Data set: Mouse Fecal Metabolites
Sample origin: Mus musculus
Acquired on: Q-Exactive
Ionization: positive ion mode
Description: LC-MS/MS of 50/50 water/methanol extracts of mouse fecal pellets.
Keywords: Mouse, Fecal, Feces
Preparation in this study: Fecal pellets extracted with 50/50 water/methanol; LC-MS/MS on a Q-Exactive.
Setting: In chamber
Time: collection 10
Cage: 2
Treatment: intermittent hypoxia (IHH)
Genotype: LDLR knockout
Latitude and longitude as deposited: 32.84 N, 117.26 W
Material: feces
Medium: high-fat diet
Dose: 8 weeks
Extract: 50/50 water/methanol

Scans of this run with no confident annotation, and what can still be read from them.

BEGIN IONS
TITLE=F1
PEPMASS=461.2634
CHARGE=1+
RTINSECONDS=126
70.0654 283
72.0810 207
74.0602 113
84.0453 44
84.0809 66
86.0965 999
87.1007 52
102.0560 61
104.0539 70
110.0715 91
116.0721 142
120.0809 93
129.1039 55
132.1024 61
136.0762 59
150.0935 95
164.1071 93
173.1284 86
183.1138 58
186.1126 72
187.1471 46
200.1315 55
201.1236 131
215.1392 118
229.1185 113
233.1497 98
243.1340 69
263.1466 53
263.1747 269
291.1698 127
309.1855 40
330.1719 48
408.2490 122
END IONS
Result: Ion C20H37N4O8+, likely [M+H]+ of C20H36N4O8; structure open. A better scan would help confirm this. Estimated probability 0.82.
Peaks:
- m/z 330.1719 C19H24NO4+
- m/z 263.1747 C15H23N2O2+
- m/z 243.1340 C11H19N2O4+
- m/z 233.1497 C10H21N2O4+
- m/z 229.1185 C10H17N2O4+
- m/z 215.1392 C10H19N2O3+
- m/z 201.1236 C9H17N2O3+
- m/z 187.1471 C14H19+
- m/z 186.1126 C9H16NO3+
- m/z 183.1138 C9H15N2O2+
- m/z 173.1284 C8H17N2O2+
- m/z 164.1071 C10H14NO+
- m/z 136.0762 C8H10NO+
- m/z 132.1024 C6H14NO2+
- m/z 120.0809 C8H10N+
- m/z 110.0715 C5H8N3+
- m/z 102.0560 C4H8NO2+
- m/z 86.0965 C5H12N+
- m/z 84.0809 C5H10N+
- m/z 84.0453 C4H6NO+
- m/z 74.0602 C3H8NO+
- m/z 72.0810 C4H10N+
- m/z 70.0654 C4H8N+

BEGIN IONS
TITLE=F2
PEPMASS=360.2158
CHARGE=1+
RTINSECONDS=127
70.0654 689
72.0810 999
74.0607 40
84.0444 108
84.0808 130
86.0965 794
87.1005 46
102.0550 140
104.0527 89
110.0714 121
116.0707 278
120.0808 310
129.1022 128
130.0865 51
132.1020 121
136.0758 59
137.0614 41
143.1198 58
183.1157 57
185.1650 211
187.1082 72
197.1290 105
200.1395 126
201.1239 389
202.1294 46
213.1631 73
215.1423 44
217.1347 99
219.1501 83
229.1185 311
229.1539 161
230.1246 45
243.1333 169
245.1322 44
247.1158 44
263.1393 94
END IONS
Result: Ion C16H30N3O6+, likely [M+H]+ of C16H29N3O6; structure open. Estimated probability 0.97.
Peaks:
- m/z 263.1393 C14H19N2O3+ loss of C2H11NO3
- m/z 243.1333 C11H19N2O4+
- m/z 229.1539 C11H21N2O3+
- m/z 229.1185 C10H17N2O4+
- m/z 219.1501 C13H19N2O+
- m/z 217.1347 C13H17N2O+
- m/z 215.1423 C15H19O+
- m/z 201.1239 C9H17N2O3+
- m/z 200.1395 C9H18N3O2+
- m/z 197.1290 C10H17N2O2+
- m/z 187.1082 C8H15N2O3+
- m/z 185.1650 C10H21N2O+
- m/z 183.1157 C14H15+
- m/z 136.0758 C8H10NO+
- m/z 132.1020 C6H14NO2+
- m/z 130.0865 C6H12NO2+
- m/z 129.1022 C6H13N2O+
- m/z 120.0808 C8H10N+
- m/z 116.0707 C5H10NO2+
- m/z 110.0714 C5H8N3+
- m/z 102.0550 C4H8NO2+
- m/z 86.0965 C5H12N+
- m/z 84.0808 C5H10N+
- m/z 84.0444 C4H6NO+
- m/z 74.0607 C3H8NO+
- m/z 72.0810 C4H10N+
- m/z 70.0654 C4H8N+
Structure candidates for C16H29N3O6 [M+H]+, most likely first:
- Val-Glu-Ile, CCC(C)C(NC(=O)C(CCC(=O)O)NC(=O)C(N)C(C)C)C(=O)O (0.07)
- Glu-Val-Ile, CCC(C)C(NC(=O)C(NC(=O)C(N)CCC(=O)O)C(C)C)C(=O)O (0.03)
- not listed (0.90)

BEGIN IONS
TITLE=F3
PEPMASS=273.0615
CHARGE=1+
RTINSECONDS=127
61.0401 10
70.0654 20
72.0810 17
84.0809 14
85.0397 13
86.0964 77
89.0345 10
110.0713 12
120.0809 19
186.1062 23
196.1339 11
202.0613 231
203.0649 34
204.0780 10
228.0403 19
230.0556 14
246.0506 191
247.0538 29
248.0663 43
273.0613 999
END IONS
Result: Ion C12H9N4O4+, likely [M+H]+ of C12H8N4O4; structure open. Likely class: Pteridines and derivatives. Estimated probability 0.89.
Peaks:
- m/z 273.0613 C12H9N4O4+ precursor
- m/z 246.0506 C11H8N3O4+ loss of HCN
- m/z 230.0556 C11H8N3O3+ loss of HNCO
- m/z 228.0403 C11H6N3O3+ loss of CH3NO
- m/z 202.0613 C10H8N3O2+ loss of C2HNO2
Structure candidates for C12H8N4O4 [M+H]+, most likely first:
- 5-methyl-[1,3]benzodioxolo[5,6-g]pteridine-7,9-dione, Cn1c2nc(=O)[nH]c(=O)c-2nc2cc3c(cc21)OCO3 (0.11)
- 7-methyl-2,4-dioxo-1H-benzo[g]pteridine-8-carboxylic acid, Cc1cc2nc3c(=O)[nH]c(=O)[nH]c3nc2cc1C(=O)O (0.08)
- 8-methyl-2,4-dioxo-1H-benzo[g]pteridine-7-carboxylic acid, Cc1cc2nc3[nH]c(=O)[nH]c(=O)c3nc2cc1C(=O)O (0.07)
- not listed (0.74)

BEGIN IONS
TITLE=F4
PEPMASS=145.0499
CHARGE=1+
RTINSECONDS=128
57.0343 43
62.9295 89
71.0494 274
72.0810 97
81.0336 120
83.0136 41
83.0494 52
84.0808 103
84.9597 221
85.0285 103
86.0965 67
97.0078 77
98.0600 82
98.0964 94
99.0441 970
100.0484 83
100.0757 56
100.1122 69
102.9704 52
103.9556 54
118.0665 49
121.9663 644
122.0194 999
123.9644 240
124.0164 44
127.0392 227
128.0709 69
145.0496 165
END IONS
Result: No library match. No formula scored well. Mass differences fit H2O to 127.0392, CH2O2 to 99.0441, CH2O2 + H2O to 81.0336, C2H2O3 to 71.0494. Fragments with one fitting formula: 85.0285 C4H5O2+.

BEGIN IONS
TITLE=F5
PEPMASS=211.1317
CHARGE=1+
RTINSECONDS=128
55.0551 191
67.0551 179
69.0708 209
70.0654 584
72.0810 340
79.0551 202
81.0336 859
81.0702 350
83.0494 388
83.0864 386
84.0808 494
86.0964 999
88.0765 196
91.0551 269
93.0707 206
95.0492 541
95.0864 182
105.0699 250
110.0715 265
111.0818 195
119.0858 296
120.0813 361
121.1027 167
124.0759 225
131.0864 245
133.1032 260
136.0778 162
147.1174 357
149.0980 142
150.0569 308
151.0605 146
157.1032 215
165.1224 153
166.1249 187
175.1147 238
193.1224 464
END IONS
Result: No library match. No formula scored well. Mass differences fit H2O to 193.1224. Fragments with one fitting formula: 147.1174 C11H15+, 119.0858 C9H11+, 105.0699 C8H9+, 88.0765 C4H10NO+, 86.0964 C5H12N+, 83.0864 C6H11+, 81.0702 C6H9+, 72.0810 C4H10N+, 69.0708 C5H9+, 55.0551 C4H7+. Possible markers: 86.0964 (leucine or isoleucine immonium).

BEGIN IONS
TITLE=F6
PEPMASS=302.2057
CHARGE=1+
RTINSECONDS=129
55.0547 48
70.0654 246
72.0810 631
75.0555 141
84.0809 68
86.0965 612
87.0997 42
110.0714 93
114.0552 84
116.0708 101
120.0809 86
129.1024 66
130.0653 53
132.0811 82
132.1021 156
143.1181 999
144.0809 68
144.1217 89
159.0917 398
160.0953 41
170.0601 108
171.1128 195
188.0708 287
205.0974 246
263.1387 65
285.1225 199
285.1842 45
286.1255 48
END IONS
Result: Ion C14H28N3O4+, likely [M+H]+ of C14H27N3O4; structure open. A better scan would help confirm this. Estimated probability 0.72.
Peaks:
- m/z 171.1128 C8H15N2O2+
- m/z 159.0917 C10H11N2+
- m/z 144.0809 C10H10N+
- m/z 143.1181 C7H15N2O+
- m/z 132.1021 C6H14NO2+
- m/z 132.0811 C9H10N+
- m/z 130.0653 C9H8N+
- m/z 129.1024 C6H13N2O+
- m/z 120.0809 C8H10N+
- m/z 116.0708 C5H10NO2+
- m/z 114.0552 C5H8NO2+
- m/z 110.0714 C5H8N3+
- m/z 86.0965 C5H12N+
- m/z 84.0809 C5H10N+
- m/z 75.0555 C2H7N2O+
- m/z 72.0810 C4H10N+
- m/z 70.0654 C4H8N+
- m/z 55.0547 C4H7+

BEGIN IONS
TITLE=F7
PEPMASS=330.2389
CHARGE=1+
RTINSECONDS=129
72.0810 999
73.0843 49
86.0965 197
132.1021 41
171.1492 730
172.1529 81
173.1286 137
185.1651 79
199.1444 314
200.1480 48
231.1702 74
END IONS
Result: Ion C16H32N3O4+, likely [M+H]+ of C16H31N3O4; structure open. Estimated probability 0.98.
Peaks:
- m/z 231.1702 C11H23N2O3+ loss of C5H9NO
- m/z 199.1444 C10H19N2O2+
- m/z 185.1651 C10H21N2O+
- m/z 173.1286 C8H17N2O2+
- m/z 171.1492 C9H19N2O+
- m/z 132.1021 C6H14NO2+
- m/z 86.0965 C5H12N+
- m/z 72.0810 C4H10N+
Structure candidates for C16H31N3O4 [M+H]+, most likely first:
- Val-Val-Leu, CC(C)CC(NC(=O)C(NC(=O)C(N)C(C)C)C(C)C)C(=O)O (0.29)
- Val-Val-Ile, CCC(C)C(NC(=O)C(NC(=O)C(N)C(C)C)C(C)C)C(=O)O (0.18)
- not listed (0.53)

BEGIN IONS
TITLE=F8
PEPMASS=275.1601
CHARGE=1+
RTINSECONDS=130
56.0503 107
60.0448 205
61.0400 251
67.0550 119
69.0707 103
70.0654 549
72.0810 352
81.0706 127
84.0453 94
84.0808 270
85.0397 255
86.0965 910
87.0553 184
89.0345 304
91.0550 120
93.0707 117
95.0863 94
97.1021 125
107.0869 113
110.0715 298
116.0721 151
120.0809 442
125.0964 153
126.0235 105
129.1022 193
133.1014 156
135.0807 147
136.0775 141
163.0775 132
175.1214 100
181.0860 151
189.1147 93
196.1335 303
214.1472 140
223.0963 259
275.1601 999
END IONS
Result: Ion C12H23N2O5+, likely [M+H]+ of C12H22N2O5; structure open. Likely class: Carboxylic acids and derivatives. Estimated probability 0.82.
Peaks:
- m/z 275.1601 C12H23N2O5+ precursor
- m/z 196.1335 C11H18NO2+ loss of CH5NO3
- m/z 181.0860 C10H13O3+ loss of C2H10N2O2
- m/z 135.0807 C9H11O+
- m/z 133.1014 C10H13+
- m/z 129.1022 C6H13N2O+
- m/z 125.0964 C8H13O+
- m/z 120.0809 C8H10N+
- m/z 97.1021 C7H13+
- m/z 95.0863 C7H11+
- m/z 93.0707 C7H9+
- m/z 91.0550 C7H7+
- m/z 89.0345 C2H5N2O2+
- m/z 87.0553 C3H7N2O+
- m/z 86.0965 C5H12N+
- m/z 85.0397 C3H5N2O+
- m/z 84.0808 C5H10N+
- m/z 84.0453 C4H6NO+
- m/z 81.0706 C6H9+
- m/z 72.0810 C4H10N+
- m/z 70.0654 C4H8N+
- m/z 69.0707 C5H9+
- m/z 67.0550 C5H7+
- m/z 60.0448 C2H6NO+
- m/z 56.0503 C3H6N+

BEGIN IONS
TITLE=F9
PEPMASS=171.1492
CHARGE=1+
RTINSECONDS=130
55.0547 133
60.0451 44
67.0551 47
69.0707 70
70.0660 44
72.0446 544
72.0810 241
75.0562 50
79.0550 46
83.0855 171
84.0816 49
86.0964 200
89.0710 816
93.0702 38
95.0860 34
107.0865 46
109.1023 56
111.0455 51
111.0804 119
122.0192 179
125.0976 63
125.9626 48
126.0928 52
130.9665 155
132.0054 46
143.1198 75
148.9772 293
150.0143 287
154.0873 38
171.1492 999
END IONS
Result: [M+H]+ of C9H18N2O; best candidate, uncertain: 3-Cyclohexyl-1,1-dimethylurea, CN(C)C(=O)NC1CCCCC1. Estimated probability 0.60.
Peaks:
- m/z 171.1492 C9H19N2O+ precursor
- m/z 111.0804 C7H11O+ loss of C2H8N2
- m/z 109.1023 C8H13+ loss of CH6N2O
- m/z 107.0865 C8H11+ loss of CH8N2O
- m/z 95.0860 C7H11+ loss of C2H8N2O
- m/z 93.0702 C7H9+ loss of C2H10N2O
- m/z 89.0710 C3H9N2O+ loss of C6H10
- m/z 86.0964 C5H12N+ loss of C4H7NO
- m/z 84.0816 C5H10N+ loss of C4H9NO
- m/z 83.0855 C6H11+ loss of C3H8N2O
- m/z 79.0550 C6H7+ loss of C3H12N2O
- m/z 75.0562 C2H7N2O+ loss of C7H12
- m/z 72.0810 C4H10N+ loss of C5H9NO
- m/z 72.0446 C3H6NO+ loss of C6H13N
- m/z 70.0660 C4H8N+
- m/z 69.0707 C5H9+
- m/z 67.0551 C5H7+
- m/z 60.0451 C2H6NO+
- m/z 55.0547 C4H7+
Structure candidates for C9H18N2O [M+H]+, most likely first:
- 3-Cyclohexyl-1,1-dimethylurea, CN(C)C(=O)NC1CCCCC1 (0.60)
- not listed (0.40)

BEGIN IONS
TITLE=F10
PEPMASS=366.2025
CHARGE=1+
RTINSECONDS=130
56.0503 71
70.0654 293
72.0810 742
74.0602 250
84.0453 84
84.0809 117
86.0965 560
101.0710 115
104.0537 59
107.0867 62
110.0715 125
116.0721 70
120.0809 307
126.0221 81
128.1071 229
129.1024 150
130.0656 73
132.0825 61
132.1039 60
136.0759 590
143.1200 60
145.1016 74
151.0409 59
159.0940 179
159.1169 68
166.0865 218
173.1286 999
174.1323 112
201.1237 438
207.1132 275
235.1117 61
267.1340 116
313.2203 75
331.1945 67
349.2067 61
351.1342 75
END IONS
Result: [M+H]+ of C18H27N3O5; a weak lead is Ala-Tyr-Ile, CCC(C)C(NC(=O)C(Cc1ccc(O)cc1)NC(=O)C(C)N)C(=O)O or something close to it. Estimated probability 0.51.
Peaks:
- m/z 267.1340 C13H19N2O4+ loss of C5H9NO
- m/z 235.1117 C17H15O+
- m/z 207.1132 C11H15N2O2+
- m/z 201.1237 C9H17N2O3+
- m/z 173.1286 C8H17N2O2+
- m/z 166.0865 C9H12NO2+
- m/z 159.1169 C12H15+
- m/z 145.1016 C11H13+
- m/z 136.0759 C8H10NO+
- m/z 130.0656 C9H8N+
- m/z 129.1024 C6H13N2O+
- m/z 128.1071 C7H14NO+
- m/z 120.0809 C8H10N+
- m/z 110.0715 C5H8N3+
- m/z 107.0867 C8H11+
- m/z 101.0710 C4H9N2O+
- m/z 86.0965 C5H12N+
- m/z 84.0809 C5H10N+
- m/z 84.0453 C4H6NO+
- m/z 74.0602 C3H8NO+
- m/z 72.0810 C4H10N+
- m/z 70.0654 C4H8N+
- m/z 56.0503 C3H6N+

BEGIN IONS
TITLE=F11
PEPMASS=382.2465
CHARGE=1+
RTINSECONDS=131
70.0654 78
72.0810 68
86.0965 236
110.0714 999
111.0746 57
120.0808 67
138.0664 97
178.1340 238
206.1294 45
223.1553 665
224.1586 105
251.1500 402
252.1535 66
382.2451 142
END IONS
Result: [M+H]+ of C18H31N5O4; a weak lead is CCC(C)C(NC(=O)C(NC(=O)C(N)Cc1cnc[nH]1)C(C)CC)C(=O)O or something close to it. Likely class: Polypeptides. Estimated probability 0.52.
Peaks:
- m/z 382.2451 C18H32N5O4+ precursor
- m/z 251.1500 C12H19N4O2+
- m/z 223.1553 C11H19N4O+
- m/z 206.1294 C11H16N3O+
- m/z 178.1340 C10H16N3+
- m/z 138.0664 C6H8N3O+
- m/z 120.0808 C8H10N+
- m/z 110.0714 C5H8N3+
- m/z 86.0965 C5H12N+
- m/z 72.0810 C4H10N+
- m/z 70.0654 C4H8N+
Structure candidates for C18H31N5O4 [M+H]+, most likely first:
- CC(C)CC(NC(=O)C(CC(C)C)NC(=O)C(N)Cc1cnc[nH]1)C(=O)O (0.16)
- CCC(C)C(NC(=O)C(CC(C)C)NC(=O)C(N)Cc1cnc[nH]1)C(=O)O (0.08)
- CCC(C)C(NC(=O)C(NC(=O)C(N)Cc1cnc[nH]1)C(C)CC)C(=O)O (0.08)
- CCC(C)C(NC(=O)C(N)Cc1cnc[nH]1)C(=O)NC(CC(C)C)C(=O)O (0.06)
- not listed (0.62)

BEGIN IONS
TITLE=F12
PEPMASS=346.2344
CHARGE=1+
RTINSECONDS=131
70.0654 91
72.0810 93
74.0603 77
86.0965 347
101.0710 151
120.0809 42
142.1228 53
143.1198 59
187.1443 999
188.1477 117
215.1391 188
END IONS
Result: [M+H]+ of C16H31N3O5; a weak lead is Thr-Leu-Ile, CCC(C)C(NC(=O)C(CC(C)C)NC(=O)C(N)C(C)O)C(=O)O or something close to it. Likely class: Polypeptides. Estimated probability 0.52.
Peaks:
- m/z 215.1391 C10H19N2O3+
- m/z 187.1443 C9H19N2O2+
- m/z 142.1228 C8H16NO+
- m/z 120.0809 C8H10N+
- m/z 101.0710 C4H9N2O+
- m/z 86.0965 C5H12N+
- m/z 74.0603 C3H8NO+
- m/z 72.0810 C4H10N+
- m/z 70.0654 C4H8N+
Structure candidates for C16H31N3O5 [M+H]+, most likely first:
- Thr-Ile-Ile, CCC(C)C(NC(=O)C(NC(=O)C(N)C(C)O)C(C)CC)C(=O)O (0.13)
- Thr-Ile-Leu, CCC(C)C(NC(=O)C(N)C(C)O)C(=O)NC(CC(C)C)C(=O)O (0.07)
- Thr-Leu-Ile, CCC(C)C(NC(=O)C(CC(C)C)NC(=O)C(N)C(C)O)C(=O)O (0.05)
- not listed (0.75)

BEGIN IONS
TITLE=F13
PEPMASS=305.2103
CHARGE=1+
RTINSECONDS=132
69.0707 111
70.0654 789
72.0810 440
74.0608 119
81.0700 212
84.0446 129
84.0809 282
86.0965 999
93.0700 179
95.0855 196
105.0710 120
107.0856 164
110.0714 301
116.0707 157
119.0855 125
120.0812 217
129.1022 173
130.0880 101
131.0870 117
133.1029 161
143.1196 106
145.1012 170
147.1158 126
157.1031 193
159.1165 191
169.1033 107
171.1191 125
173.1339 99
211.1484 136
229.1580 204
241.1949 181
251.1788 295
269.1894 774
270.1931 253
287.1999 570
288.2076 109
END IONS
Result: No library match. No formula scored well. Mass differences fit H2O to 287.1999, 2 H2O to 269.1894, 3 H2O to 251.1788, CH2O2 + H2O to 241.1949. Fragments with one fitting formula: 159.1165 C12H15+, 145.1012 C11H13+, 119.0855 C9H11+, 107.0856 C8H11+, 105.0710 C8H9+, 95.0855 C7H11+, 93.0700 C7H9+, 86.0965 C5H12N+, 84.0809 C5H10N+, 84.0446 C4H6NO+, 81.0700 C6H9+, 74.0608 C3H8NO+, 72.0810 C4H10N+, 70.0654 C4H8N+, 69.0707 C5H9+. Possible markers: 86.0965 (leucine or isoleucine immonium), 84.0809 (lysine or pipecolate immonium), 70.0654 (proline immonium).

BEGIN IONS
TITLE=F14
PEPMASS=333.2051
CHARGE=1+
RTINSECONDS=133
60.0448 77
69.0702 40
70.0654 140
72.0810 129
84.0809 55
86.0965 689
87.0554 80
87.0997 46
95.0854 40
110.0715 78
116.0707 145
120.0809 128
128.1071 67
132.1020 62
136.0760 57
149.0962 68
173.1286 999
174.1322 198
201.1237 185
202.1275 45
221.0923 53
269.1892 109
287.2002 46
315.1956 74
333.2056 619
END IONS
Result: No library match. No formula scored well. Mass differences fit CH2O2 + H2O to 269.1892. Fragments with one fitting formula: 120.0809 C8H10N+, 116.0707 C5H10NO2+, 87.0554 C3H7N2O+, 86.0965 C5H12N+, 84.0809 C5H10N+, 72.0810 C4H10N+, 70.0654 C4H8N+, 60.0448 C2H6NO+. Possible markers: 86.0965 (leucine or isoleucine immonium).

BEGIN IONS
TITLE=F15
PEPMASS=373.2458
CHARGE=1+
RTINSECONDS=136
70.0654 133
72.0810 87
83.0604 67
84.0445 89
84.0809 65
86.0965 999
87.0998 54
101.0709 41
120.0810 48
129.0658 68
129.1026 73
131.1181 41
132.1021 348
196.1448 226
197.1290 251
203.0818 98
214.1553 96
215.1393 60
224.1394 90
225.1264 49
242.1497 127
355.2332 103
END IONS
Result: [M+H]+ of C17H32N4O5; a weak lead is Gln-Leu-Ile, CCC(C)C(NC(=O)C(CC(C)C)NC(=O)C(N)CCC(N)=O)C(=O)O or something close to it. Estimated probability 0.51.
Peaks:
- m/z 355.2332 C17H31N4O4+ loss of H2O
- m/z 242.1497 C11H20N3O3+
- m/z 224.1394 C11H18N3O2+
- m/z 215.1393 C10H19N2O3+
- m/z 214.1553 C10H20N3O2+
- m/z 203.0818 C11H11N2O2+
- m/z 197.1290 C10H17N2O2+
- m/z 196.1448 C10H18N3O+
- m/z 132.1021 C6H14NO2+
- m/z 131.1181 C6H15N2O+
- m/z 129.1026 C6H13N2O+
- m/z 129.0658 C5H9N2O2+
- m/z 120.0810 C8H10N+
- m/z 101.0709 C4H9N2O+
- m/z 86.0965 C5H12N+
- m/z 84.0809 C5H10N+
- m/z 84.0445 C4H6NO+
- m/z 83.0604 C4H7N2+
- m/z 72.0810 C4H10N+
- m/z 70.0654 C4H8N+

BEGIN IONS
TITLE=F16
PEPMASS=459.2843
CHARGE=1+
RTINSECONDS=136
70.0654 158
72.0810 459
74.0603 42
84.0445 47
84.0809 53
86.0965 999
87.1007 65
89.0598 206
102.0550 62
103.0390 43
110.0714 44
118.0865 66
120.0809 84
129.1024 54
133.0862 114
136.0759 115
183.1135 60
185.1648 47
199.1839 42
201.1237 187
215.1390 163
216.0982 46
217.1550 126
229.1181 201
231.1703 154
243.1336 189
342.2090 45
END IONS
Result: Tentative composition C21H39N4O7+. A better scan would help confirm this. Estimated probability 0.58.
Peaks:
- m/z 243.1336 C11H19N2O4+
- m/z 231.1703 C11H23N2O3+
- m/z 229.1181 C10H17N2O4+
- m/z 217.1550 C10H21N2O3+
- m/z 216.0982 C8H14N3O4+
- m/z 215.1390 C10H19N2O3+
- m/z 201.1237 C9H17N2O3+
- m/z 185.1648 C10H21N2O+
- m/z 183.1135 C9H15N2O2+
- m/z 136.0759 C8H10NO+
- m/z 133.0862 C6H13O3+
- m/z 129.1024 C6H13N2O+
- m/z 120.0809 C8H10N+
- m/z 118.0865 C5H12NO2+
- m/z 110.0714 C5H8N3+
- m/z 103.0390 C4H7O3+
- m/z 102.0550 C4H8NO2+
- m/z 89.0598 C4H9O2+
- m/z 86.0965 C5H12N+
- m/z 84.0809 C5H10N+
- m/z 84.0445 C4H6NO+
- m/z 74.0603 C3H8NO+
- m/z 72.0810 C4H10N+
- m/z 70.0654 C4H8N+
